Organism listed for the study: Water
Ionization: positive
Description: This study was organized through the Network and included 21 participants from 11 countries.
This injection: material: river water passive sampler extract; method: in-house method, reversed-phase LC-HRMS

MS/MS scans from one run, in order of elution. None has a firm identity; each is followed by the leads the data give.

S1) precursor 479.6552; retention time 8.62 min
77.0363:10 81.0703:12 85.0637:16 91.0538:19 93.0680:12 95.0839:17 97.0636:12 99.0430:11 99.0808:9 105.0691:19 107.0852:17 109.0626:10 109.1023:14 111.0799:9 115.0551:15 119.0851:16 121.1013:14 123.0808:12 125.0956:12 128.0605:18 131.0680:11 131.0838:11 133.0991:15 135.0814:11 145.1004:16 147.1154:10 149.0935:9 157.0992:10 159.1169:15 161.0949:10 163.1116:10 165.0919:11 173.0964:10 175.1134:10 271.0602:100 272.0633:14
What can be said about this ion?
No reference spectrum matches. No formula scored well. Low-mass fragments fit 163.1116 C11H15O+, 159.1169 C12H15+, 123.0808 C8H11O+, 121.1013 C9H13+, 107.0852 C8H11+, 99.0808 C6H11O+, 81.0703 C6H9+.

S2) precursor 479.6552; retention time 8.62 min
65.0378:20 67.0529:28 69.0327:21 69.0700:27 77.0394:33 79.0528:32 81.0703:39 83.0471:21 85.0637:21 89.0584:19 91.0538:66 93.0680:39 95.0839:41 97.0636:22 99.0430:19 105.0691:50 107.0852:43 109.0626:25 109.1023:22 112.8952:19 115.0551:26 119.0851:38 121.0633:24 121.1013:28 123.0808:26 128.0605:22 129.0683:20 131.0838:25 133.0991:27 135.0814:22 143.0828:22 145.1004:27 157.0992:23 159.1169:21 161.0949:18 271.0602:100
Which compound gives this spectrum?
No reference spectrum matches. No formula scored well. Low-mass fragments fit 159.1169 C12H15+, 123.0808 C8H11O+, 121.1013 C9H13+, 107.0852 C8H11+, 81.0703 C6H9+, 69.0700 C5H9+.

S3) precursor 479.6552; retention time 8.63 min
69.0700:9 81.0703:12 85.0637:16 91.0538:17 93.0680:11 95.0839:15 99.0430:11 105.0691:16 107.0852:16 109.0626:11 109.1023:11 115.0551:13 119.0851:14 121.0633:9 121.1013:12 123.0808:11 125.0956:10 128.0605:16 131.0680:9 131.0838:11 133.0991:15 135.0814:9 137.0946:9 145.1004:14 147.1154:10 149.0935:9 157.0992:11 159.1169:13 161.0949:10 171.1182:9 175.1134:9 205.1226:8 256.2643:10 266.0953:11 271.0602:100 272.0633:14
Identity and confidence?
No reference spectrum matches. No formula scored well. Low-mass fragments fit 159.1169 C12H15+, 123.0808 C8H11O+, 121.1013 C9H13+, 107.0852 C8H11+, 81.0703 C6H9+, 69.0700 C5H9+.
